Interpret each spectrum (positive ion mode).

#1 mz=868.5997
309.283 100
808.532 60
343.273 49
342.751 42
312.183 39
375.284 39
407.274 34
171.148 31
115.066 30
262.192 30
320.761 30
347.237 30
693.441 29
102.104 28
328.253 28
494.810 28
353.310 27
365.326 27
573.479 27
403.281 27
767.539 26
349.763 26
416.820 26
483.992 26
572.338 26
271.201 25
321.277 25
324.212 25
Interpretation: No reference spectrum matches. No formula scored well. Fragments with one fitting formula: 102.104 C4H12N3+. Retention time: 32.1 min.

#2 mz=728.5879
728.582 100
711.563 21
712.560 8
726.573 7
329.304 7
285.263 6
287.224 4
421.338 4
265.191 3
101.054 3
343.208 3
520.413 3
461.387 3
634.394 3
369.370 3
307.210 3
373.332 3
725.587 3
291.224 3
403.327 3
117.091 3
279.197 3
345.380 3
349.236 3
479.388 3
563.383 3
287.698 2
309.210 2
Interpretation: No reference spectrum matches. Candidate ion formulas, none certain: C42H83NO6P+ (84% of fragment height). Mass differences fit NH3 to 711.563. Retention time: 33.5 min.

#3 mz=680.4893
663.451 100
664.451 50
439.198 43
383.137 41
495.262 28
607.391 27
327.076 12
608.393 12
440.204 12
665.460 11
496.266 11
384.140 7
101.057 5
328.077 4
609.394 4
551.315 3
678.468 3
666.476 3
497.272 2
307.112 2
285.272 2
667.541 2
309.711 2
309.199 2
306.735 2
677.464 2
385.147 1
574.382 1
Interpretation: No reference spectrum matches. Candidate ion formulas, none certain: C42H66NO6+ (97% of fragment height). Retention time: 33.7 min.

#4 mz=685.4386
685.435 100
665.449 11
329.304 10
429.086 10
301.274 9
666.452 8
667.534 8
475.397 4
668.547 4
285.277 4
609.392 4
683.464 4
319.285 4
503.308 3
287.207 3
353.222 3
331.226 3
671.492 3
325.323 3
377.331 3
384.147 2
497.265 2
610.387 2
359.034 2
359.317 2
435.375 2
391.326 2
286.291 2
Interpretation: Ion formula probably C42H63NaO4P+. Another ion of the same compound would help confirm this. Retention time: 33.7 min.

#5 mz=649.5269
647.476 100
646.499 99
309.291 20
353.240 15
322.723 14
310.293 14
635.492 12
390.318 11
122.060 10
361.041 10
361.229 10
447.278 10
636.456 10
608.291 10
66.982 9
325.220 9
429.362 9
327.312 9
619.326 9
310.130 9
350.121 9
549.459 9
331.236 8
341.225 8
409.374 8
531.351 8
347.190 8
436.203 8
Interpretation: Ion formula probably C36H73O9+. Another ion of the same compound would help confirm this. Much of the strong signal is not assigned to this ion. Retention time: 34.2 min.

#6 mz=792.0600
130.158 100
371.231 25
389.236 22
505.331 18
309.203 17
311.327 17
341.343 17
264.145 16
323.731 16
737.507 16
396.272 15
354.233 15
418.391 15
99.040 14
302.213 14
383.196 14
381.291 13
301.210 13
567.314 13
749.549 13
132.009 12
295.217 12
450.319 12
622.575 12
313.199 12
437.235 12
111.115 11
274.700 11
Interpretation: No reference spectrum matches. No formula scored well. Fragments with one fitting formula: 130.158 C8H20N+, 111.115 C8H15+. Retention time: 34.3 min.

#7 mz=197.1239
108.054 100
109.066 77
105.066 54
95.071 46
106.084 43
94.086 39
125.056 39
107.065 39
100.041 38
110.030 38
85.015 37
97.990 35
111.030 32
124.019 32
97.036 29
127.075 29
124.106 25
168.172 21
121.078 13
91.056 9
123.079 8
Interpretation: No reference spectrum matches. No formula scored well. Fragments with one fitting formula: 106.084 C4H12NO2+. Retention time: 40.2 min.

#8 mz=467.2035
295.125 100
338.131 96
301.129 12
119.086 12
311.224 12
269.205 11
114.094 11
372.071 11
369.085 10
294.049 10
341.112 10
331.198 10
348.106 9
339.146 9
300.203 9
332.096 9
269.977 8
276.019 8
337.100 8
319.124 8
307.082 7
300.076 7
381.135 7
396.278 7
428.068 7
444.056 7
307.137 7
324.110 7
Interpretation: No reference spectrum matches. Candidate ion formulas, none certain: C23H32KN4O4+ (87% of fragment height). The first would be C23H32N4O4 as [M+K]+. Under C23H32KN4O4+: fragments: 348.106 C18H19KN3O2+, 341.112 C18H22KO4+, 338.131 C22H21KN+, 332.096 C14H19KN3O4+, 311.224 C19H27N4+, 300.076 C13H15KN3O3+, 294.049 C15H13KNO3+, 119.086 C9H11+. Retention time: 40.8 min.

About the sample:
Organism: Streptomyces fradiae
Acquired on: micrOTOF-Q II
Preparation in this study: Cultures in A1 liquid medium extracted with ethyl acetate; reverse phase C18 LC-MS on micrOTOF-Q II, electrospray positive mode.
Material: bacterial culture extract
Method: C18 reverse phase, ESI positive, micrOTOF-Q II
Extract: ethyl acetate
Medium: A1 liquid medium
Insecticidal activity class: A
Project: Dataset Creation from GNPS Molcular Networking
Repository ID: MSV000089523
